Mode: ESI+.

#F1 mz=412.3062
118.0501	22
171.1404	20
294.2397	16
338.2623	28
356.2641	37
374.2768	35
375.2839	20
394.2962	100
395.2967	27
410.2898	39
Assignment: Tentative composition C23H42NO5+. RT = 293 s

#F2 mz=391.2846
135.1187	12
319.2449	18
337.2485	31
355.2635	100	C24H35O2+ (loss of 2 H2O)
356.2639	24
373.2742	66	C24H37O3+ (loss of H2O)
374.2791	12
389.2372	20
389.2630	20
391.2858	23	C24H39O4+ precursor
Assignment: Ion formula C24H39O4+; adduct and structure open. This scan alone may not settle the call. RT = 293 s

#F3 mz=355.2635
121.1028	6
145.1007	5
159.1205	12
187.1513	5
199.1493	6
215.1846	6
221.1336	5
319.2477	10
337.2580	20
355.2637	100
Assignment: Tentative composition C24H35O2+. May be an in-source fragment. RT = 294 s

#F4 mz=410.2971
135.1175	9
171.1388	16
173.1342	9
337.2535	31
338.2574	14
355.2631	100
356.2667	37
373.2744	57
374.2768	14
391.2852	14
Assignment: Tentative composition C24H41O5+. The selected precursor is its M+1 isotope peak. RT = 294 s

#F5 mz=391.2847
119.0862	9	C9H11+
161.1310	8
195.1403	8
337.2530	45	C24H33O+ (loss of 3 H2O)
355.2643	100	C24H35O2+ (loss of 2 H2O)
356.2650	30
373.2740	75	C24H37O3+ (loss of H2O)
374.2767	21
389.2653	19
391.2840	29	C24H39O4+ precursor
Assignment: Tentatively 3a,7k-chenodeoxy-cholic-acid, CC(CCC(=O)O)C1CCC2C3C(=O)CC4CC(O)CCC4(C)C3CCC12C or a related isomer (C24H38O4, [M+H]+). RT = 294 s.
Candidates, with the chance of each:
0.15 3a,7k-chenodeoxy-cholic-acid, CC(CCC(=O)O)C1CCC2C3C(=O)CC4CC(O)CCC4(C)C3CCC12C as [M+H]+
0.09 3beta-Hydroxy-11-oxo-5beta-cholan-24-oic Acid, CC(CCC(=O)O)C1CCC2C3CCC4CC(O)CCC4(C)C3C(=O)CC12C as [M+H]+
0.08 CC(CCC(=O)O)C1CCC2C3CC(=O)C4CC(O)CCC4(C)C3CCC12C as [M+H]+
0.05 6a,12a-Dihydroxylithocholic acid, CC(CCC(=O)O)C1CCC2C3CC(O)C4CC(O)CCC4(C)C3CC(O)C12C as [M+H-H2O]+
0.03 CC(CCC(=O)O)C1CCC2C3CCC4CCCCC4(C)C3C(=O)C(O)C12C as [M+H]+
0.60 not listed

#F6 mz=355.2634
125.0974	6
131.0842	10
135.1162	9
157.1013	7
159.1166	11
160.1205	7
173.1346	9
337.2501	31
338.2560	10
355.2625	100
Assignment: Ion formula C24H35O2+; adduct and structure open. This scan alone may not settle the call. RT = 295 s

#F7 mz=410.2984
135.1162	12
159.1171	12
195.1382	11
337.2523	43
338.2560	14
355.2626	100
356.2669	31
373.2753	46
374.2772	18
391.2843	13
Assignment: Small ions: 159.1171 C12H15+, 135.1162 C10H15+. No formula scored well. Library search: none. RT = 295 s

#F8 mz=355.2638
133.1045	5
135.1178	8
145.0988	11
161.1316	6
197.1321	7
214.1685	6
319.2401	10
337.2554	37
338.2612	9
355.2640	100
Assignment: Ion formula C24H35O2+; adduct and structure open. May be an in-source fragment. RT = 295 s

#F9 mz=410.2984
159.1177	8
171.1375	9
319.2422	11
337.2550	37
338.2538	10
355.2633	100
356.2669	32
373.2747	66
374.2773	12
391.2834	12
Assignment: Small ions: 159.1177 C12H15+. No formula scored well. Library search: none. RT = 296 s

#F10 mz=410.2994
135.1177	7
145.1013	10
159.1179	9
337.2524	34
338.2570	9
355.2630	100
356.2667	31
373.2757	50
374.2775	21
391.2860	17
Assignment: Small ions: 145.1013 C11H13+, 135.1177 C10H15+. No formula scored well. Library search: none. RT = 296 s

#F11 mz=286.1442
115.0546	9	C9H7+ (loss of C8H13NO3)
135.0428	15
136.0470	2
143.0504	4
151.1008	2
171.0465	9
193.0770	2
201.0553	47	C12H9O3+ (loss of C5H11N)
202.0600	5
286.1448	100	C17H20NO3+ precursor
Assignment: Ion formula C17H20NO3+; adduct and structure open. Class: Benzodioxoles. This scan alone may not settle the call. RT = 298 s

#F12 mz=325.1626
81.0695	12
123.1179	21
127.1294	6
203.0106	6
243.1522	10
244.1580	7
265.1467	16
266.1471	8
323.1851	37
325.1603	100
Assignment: Tentative composition C15H26NaO6+. This scan alone may not settle the call. RT = 298 s

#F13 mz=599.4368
89.0588	11	C4H9O2+
117.0916	13	C6H13O2+
157.0782	4
171.1371	100	C10H19O2+
172.1424	6
175.1340	17	C9H19O3+
185.0725	11
581.3831	11
585.3859	14
597.2433	6
Assignment: Tentatively PPG (10), CC(O)COC(C)COC(C)COC(C)COC(C)COC(C)COC(C)COC(C)COC(C)COC(C)CO or a related isomer (C30H62O11, [M+H]+). This scan alone may not settle the call. RT = 298 s.
Candidates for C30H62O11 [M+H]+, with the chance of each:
0.46 PPG (10), CC(O)COC(C)COC(C)COC(C)COC(C)COC(C)COC(C)COC(C)COC(C)COC(C)CO
0.16 CC(O)COC(C)COC(C)COC(C)COC(C)COCC(C)OCC(C)OCC(C)OCC(C)OCC(C)O
0.38 not listed

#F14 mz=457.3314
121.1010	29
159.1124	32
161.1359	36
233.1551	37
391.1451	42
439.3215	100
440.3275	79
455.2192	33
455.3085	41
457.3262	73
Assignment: Neutral losses: H2O to 439.3215. Small ions: 121.1010 C9H13+. No formula scored well. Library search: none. RT = 299 s

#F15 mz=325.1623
81.0693	5	C6H9+
123.1174	11	C9H15+
124.1211	2
181.1576	2	C12H21O+ (loss of C3H5NaO5)
187.1435	2
243.1613	5
263.1582	2
265.1406	16	C13H22NaO4+ (loss of C2H4O2)
323.1835	10
325.1617	100	C15H26NaO6+ precursor
Assignment: Tentative composition C15H26NaO6+. This scan alone may not settle the call. RT = 300 s

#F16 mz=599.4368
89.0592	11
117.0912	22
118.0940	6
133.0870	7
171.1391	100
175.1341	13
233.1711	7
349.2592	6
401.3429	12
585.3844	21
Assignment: Ion formula C30H63O11+; adduct and structure open. This scan alone may not settle the call. RT = 300 s

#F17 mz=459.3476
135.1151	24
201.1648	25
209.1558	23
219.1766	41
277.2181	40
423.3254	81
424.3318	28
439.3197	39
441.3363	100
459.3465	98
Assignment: C29H47O4+; most likely C29H46O4 as [M+H]+. No structure assigned. RT = 302 s

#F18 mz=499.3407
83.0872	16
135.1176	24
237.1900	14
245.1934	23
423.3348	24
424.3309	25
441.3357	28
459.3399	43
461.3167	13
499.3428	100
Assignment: Tentative composition C31H47O5+. This scan alone may not settle the call. RT = 303 s

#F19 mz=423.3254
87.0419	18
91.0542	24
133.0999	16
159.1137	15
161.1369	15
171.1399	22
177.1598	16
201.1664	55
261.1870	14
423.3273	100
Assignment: Tentative composition C29H43O2+. Much of the strong signal is not assigned to this ion. RT = 304 s

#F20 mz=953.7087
159.1188	13
201.1650	18	C15H21+
205.1565	14
277.2209	14
423.3275	43	C29H43O2+
424.3310	16
441.3354	48	C29H45O3+
442.3428	13	C29H46O3+•
459.3481	100	C29H47O4+
460.3480	37
Assignment: Tentative composition C58H97O10+. RT = 305 s

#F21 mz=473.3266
173.1335	7	C13H17+
391.3028	8
409.3109	12	C28H41O2+ (loss of CH2O2 + H2O)
419.2971	6
437.3063	78	C29H41O3+ (loss of 2 H2O)
438.3082	33
455.3160	100	C29H43O4+ (loss of H2O)
456.3198	33
457.3223	6
473.3254	27	C29H45O5+ precursor
Assignment: C29H45O5+; most likely C29H44O5 as [M+H]+. No structure assigned. RT = 306 s

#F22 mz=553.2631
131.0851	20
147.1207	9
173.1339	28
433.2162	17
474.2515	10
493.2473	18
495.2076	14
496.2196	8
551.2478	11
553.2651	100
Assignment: Tentative composition C26H42NaO11+. This scan alone may not settle the call. RT = 306 s

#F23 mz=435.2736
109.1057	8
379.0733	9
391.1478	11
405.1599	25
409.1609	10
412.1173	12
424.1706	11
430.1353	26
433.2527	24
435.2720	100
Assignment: No formula scored well. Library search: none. RT = 306 s

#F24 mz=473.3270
159.1169	6	C12H15+
173.1354	7
391.3029	7
409.3092	8	C28H41O2+ (loss of CH2O2 + H2O)
419.2929	9	C29H39O2+ (loss of 3 H2O)
437.3060	80	C29H41O3+ (loss of 2 H2O)
438.3113	19
455.3167	100	C29H43O4+ (loss of H2O)
456.3200	30
473.3232	18	C29H45O5+ precursor
Assignment: C29H45O5+; most likely C29H44O5 as [M+H]+. No structure assigned. RT = 307 s

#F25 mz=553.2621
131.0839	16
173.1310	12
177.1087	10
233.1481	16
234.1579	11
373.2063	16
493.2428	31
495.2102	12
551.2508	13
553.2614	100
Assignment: Tentative composition C26H42NaO11+. RT = 307 s

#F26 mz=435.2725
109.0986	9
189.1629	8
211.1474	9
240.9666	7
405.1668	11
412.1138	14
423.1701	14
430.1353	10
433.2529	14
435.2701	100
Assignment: No formula scored well. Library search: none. RT = 307 s

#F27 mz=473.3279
131.0881	13
391.3000	13	C28H39O+ (loss of CH6O4)
405.1628	18
409.3154	13
428.1799	15
437.3036	83	C29H41O3+ (loss of 2 H2O)
438.3085	26
455.3141	100	C29H43O4+ (loss of H2O)
456.3164	33
473.3256	26	C29H45O5+ precursor
Assignment: Tentative composition C29H45O5+. RT = 308 s

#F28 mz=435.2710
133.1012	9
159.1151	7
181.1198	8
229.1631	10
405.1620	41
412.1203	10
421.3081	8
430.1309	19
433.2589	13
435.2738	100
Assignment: Small ions: 133.1012 C10H13+. No formula scored well. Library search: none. RT = 308 s

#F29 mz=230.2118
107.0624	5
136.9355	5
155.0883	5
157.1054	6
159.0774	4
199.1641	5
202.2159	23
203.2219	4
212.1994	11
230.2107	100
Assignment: Ion formula C13H28NO2+; adduct and structure open. RT = 309 s

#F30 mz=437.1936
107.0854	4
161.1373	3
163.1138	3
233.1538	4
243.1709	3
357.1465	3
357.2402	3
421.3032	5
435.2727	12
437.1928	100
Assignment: Tentative composition C24H30NaO6+. RT = 309 s

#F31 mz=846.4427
119.0856	64	C9H11+
120.0885	7
135.0819	22
281.1356	11
415.2124	100	C24H31O6+
416.2133	21
432.2365	28	C24H34NO6+
433.2394	10
435.2716	8	C25H39O6+
437.1927	29	C33H25O+
Assignment: Tentative composition C48H64NO12+. Another ion of the same compound would help confirm this. RT = 310 s

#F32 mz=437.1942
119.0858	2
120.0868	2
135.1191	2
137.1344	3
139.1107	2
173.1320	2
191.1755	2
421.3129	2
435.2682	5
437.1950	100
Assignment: Tentative composition C24H30NaO6+. This scan alone may not settle the call. RT = 310 s

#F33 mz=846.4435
119.0856	64	C9H11+
120.0879	9
135.0816	27
281.1389	19	C15H21O5+
415.2119	100	C24H31O6+
416.2159	30
417.2195	5
432.2387	36	C24H34NO6+
433.2477	9
437.1931	28	C26H29O6+
Assignment: Tentative composition C48H64NO12+. Another ion of the same compound would help confirm this. RT = 310 s

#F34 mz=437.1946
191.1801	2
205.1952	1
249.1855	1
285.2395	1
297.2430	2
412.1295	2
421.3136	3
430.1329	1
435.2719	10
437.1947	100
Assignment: Tentative composition C24H30NaO6+. This scan alone may not settle the call. RT = 312 s

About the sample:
Source: Homo sapiens
MS platform: maXis
Study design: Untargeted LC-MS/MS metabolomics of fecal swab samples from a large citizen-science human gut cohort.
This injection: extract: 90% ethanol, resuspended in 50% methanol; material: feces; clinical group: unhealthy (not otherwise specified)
Study: AmericanGut3K dataset
Keywords: Fecal
Accession: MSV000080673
